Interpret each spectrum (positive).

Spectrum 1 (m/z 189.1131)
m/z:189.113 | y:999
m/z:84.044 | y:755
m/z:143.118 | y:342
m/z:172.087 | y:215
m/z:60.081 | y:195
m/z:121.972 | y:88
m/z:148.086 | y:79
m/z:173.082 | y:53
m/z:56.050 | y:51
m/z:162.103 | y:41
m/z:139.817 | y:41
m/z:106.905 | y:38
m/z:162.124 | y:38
Best ion formula, uncertain: C10H13N4+. This scan alone may not settle the call. Retention 12.7 min.

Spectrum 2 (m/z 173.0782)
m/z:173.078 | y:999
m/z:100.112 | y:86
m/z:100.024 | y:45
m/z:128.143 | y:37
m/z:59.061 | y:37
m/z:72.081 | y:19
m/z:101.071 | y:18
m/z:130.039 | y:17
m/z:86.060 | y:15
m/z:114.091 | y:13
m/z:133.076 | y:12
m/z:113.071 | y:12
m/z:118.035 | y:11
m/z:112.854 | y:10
No confident match or formula. Retention 12.8 min.

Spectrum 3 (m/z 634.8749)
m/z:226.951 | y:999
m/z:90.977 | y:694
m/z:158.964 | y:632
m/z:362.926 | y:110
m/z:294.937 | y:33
Reads as inorganic or metal-containing ion. Retention 12.8 min.

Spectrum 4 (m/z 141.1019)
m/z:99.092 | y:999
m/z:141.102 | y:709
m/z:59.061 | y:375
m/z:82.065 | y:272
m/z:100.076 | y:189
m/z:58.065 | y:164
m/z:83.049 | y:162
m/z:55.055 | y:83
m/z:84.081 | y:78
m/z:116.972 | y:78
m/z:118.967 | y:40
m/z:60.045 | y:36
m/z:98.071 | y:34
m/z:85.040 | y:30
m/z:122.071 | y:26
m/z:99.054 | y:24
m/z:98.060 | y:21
Likely formula C7H12N2O ([M+H]+, ion C7H13N2O+). Retention 12.7 min.
Peak assignments: 55.055 C4H7+ (C3H6N2O lost); 58.065 C3H8N+ (C4H5NO lost); 59.061 C2H7N2+ (C5H6O lost); 82.065 C5H8N+ (C2H5NO lost); 83.049 C5H7O+ (C2H6N2 lost); 84.081 C5H10N+ (C2H3NO lost); 99.092 C5H11N2+ (C2H2O lost); 100.076 C5H10NO+ (C2H3N lost); 141.102 C7H13N2O+ precursor

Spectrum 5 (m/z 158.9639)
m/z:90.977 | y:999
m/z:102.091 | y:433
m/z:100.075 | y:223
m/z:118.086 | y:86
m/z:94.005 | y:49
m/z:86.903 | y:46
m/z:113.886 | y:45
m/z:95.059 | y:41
Reads as inorganic or metal-containing ion. Retention 12.7 min.

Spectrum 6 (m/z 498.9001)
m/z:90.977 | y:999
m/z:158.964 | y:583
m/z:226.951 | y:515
Likely salt cluster ion: C7H3O10F6Na6+. Retention 12.7 min.

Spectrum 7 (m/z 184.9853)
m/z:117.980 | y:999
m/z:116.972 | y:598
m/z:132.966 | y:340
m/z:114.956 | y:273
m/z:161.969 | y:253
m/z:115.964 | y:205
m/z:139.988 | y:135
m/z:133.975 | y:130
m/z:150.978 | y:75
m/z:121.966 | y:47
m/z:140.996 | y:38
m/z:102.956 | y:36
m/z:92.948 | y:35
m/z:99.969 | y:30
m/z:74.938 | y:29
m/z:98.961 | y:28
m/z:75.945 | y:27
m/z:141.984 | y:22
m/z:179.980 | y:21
Reads as inorganic or metal-containing ion. Retention 12.6 min.

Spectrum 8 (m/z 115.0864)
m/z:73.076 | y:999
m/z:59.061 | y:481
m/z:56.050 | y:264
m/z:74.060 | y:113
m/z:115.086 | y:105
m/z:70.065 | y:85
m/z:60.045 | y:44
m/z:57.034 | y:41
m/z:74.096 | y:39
Likely formula C5H10N2O ([M+H]+, ion C5H11N2O+). Retention 12.7 min.
Chance of each structure for C5H10N2O [M+H]+: N-(1-aminopropylidene)acetamide, CCC(N)=NC(C)=O (0.12); N-ethanimidoyl-N-methylacetamide, CC(=N)N(C)C(C)=O (0.05); none of these (0.83)
Peak assignments: 56.050 C3H6N+ (C2H5NO lost); 57.034 C3H5O+ (C2H6N2 lost); 59.061 C2H7N2+ (C3H4O lost); 60.045 C2H6NO+ (C3H5N lost); 70.065 C4H8N+ (CH3NO lost); 73.076 C3H9N2+ (C2H2O lost); 74.060 C3H8NO+ (C2H3N lost); 115.086 C5H11N2O+ precursor

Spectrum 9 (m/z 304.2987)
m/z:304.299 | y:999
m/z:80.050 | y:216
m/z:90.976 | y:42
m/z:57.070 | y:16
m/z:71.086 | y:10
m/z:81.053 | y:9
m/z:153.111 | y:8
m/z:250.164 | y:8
[M]+ of C21H38N; probably Cetylpyridinium, CCCCCCCCCCCCCCCC[n+]1ccccc1 or a near isomer. Likely class: Pyridines and derivatives. Retention 12.7 min.
Chance of each structure for C21H38N [M]+: Cetylpyridinium, CCCCCCCCCCCCCCCC[n+]1ccccc1 (0.47); none of these (0.53)
Peak assignments: 57.070 C4H9+; 71.086 C5H11+; 80.050 C5H6N+; 304.299 C21H38N+ precursor

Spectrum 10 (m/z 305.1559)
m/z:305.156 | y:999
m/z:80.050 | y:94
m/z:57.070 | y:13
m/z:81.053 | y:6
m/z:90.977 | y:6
Best ion formula, uncertain: C12H26NaO7+. Another ion of the same compound would help confirm this. Retention 12.7 min.

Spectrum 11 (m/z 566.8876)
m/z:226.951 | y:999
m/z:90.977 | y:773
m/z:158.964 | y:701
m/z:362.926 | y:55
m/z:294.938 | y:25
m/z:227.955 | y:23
Reads as inorganic or metal-containing ion. Retention 12.8 min.

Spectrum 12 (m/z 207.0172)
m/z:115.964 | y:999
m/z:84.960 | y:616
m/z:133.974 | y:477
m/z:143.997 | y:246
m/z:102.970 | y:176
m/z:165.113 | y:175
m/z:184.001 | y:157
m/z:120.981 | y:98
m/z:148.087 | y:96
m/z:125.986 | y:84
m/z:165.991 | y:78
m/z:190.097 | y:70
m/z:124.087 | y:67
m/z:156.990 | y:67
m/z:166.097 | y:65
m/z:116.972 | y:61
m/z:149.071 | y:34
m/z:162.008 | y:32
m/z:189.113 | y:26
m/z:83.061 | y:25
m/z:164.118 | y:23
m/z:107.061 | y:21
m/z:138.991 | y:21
Reads as inorganic or metal-containing ion. This scan alone may not settle the call. Retention 12.8 min.

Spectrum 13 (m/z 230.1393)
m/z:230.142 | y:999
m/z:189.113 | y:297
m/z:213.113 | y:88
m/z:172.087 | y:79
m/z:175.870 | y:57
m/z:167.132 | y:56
Precursor loses NH3 to 213.113. Retention 12.7 min.

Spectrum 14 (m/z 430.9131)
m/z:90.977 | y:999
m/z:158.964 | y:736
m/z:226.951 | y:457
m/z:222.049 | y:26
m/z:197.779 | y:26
Likely salt cluster ion: C6H6O12Na7+. Retention 12.7 min.

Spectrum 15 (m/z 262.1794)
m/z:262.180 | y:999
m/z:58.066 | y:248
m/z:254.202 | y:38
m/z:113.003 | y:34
Best ion formula, uncertain: C16H24NO2+. Retention 12.7 min.
Chance of each structure for C16H25NO3 [M+H-H2O]+: Axomadol, COc1cccc(C2(O)CC(O)CCC2CN(C)C)c1 (0.30); none of these (0.70)
Peak assignments: 58.066 C3H8N+; 262.180 C16H24NO2+ precursor

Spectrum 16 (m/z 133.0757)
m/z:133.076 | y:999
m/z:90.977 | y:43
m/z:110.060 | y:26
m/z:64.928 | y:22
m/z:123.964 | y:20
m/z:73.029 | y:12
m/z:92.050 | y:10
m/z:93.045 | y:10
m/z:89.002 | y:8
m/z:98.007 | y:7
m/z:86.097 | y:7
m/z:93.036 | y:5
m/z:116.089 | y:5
No confident match or formula. Retention 12.8 min.

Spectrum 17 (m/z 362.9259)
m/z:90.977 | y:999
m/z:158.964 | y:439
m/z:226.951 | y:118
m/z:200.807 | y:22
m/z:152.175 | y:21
Likely salt cluster ion: C5H5O10Na6+. Retention 12.7 min.

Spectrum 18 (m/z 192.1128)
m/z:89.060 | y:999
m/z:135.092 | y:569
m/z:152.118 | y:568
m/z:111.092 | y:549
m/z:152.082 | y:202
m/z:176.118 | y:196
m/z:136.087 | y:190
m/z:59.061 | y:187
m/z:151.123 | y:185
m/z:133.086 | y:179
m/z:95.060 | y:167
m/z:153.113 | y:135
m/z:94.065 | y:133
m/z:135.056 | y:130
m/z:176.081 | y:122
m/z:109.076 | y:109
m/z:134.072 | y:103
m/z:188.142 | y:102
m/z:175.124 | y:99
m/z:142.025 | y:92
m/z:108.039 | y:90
Composition C10H14N3O+; not identified further. This scan alone may not settle the call. Retention 12.7 min.
Peak assignments: 59.061 C2H7N2+; 94.065 C6H8N+ (C4H6N2O lost); 95.060 C5H7N2+ (C5H7NO lost); 109.076 C6H9N2+ (C4H5NO lost); 111.092 C6H11N2+ (C4H3NO lost); 134.072 C7H8N3+ (C3H6O lost); 135.056 C7H7N2O+ (C3H7N lost); 135.092 C8H11N2+ (C2H3NO lost); 136.087 C7H10N3+ (C3H4O lost); 152.082 C7H10N3O+ (C3H4 lost); 176.081 C9H10N3O+ (CH4 lost)

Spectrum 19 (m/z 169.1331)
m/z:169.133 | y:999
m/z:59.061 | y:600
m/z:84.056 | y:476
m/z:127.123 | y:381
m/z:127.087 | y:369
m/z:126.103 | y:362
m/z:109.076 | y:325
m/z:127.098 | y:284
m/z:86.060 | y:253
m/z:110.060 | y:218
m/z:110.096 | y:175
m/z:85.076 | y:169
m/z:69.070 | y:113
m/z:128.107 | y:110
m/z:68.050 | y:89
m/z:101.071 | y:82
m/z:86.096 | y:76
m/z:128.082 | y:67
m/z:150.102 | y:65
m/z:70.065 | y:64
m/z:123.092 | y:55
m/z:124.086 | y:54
Likely formula C9H16N2O ([M+H]+, ion C9H17N2O+). Retention 12.7 min.
Peak assignments: 59.061 C2H7N2+; 68.050 C4H6N+; 69.070 C5H9+; 70.065 C4H8N+ (C5H9NO lost); 85.076 C4H9N2+ (C5H8O lost); 86.060 C4H8NO+ (C5H9N lost); 86.096 C5H12N+ (C4H5NO lost); 101.071 C4H9N2O+ (C5H8 lost); 109.076 C6H9N2+ (C3H8O lost); 110.060 C6H8NO+ (C3H9N lost); 110.096 C7H12N+ (C2H5NO lost); 123.092 C7H11N2+ (C2H6O lost); 127.087 C6H11N2O+ (C3H6 lost); 127.123 C7H15N2+ (C2H2O lost); 128.107 C7H14NO+ (C2H3N lost); 169.133 C9H17N2O+ precursor

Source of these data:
Source: Homo sapiens
Acquired on: Q Exactive
Study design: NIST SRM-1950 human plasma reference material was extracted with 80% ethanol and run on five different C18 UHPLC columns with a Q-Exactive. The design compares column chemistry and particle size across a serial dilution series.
Run details: extract: 80% ethanol; material: serum (NIST SRM 1950); method: Luna 1.6 um C18 PS; dose: dilution factor 25
Project: NIST Standard Reference Material Human Serum - Column Comparability
Keywords: GNPS, NIST, Serum, Chromatography
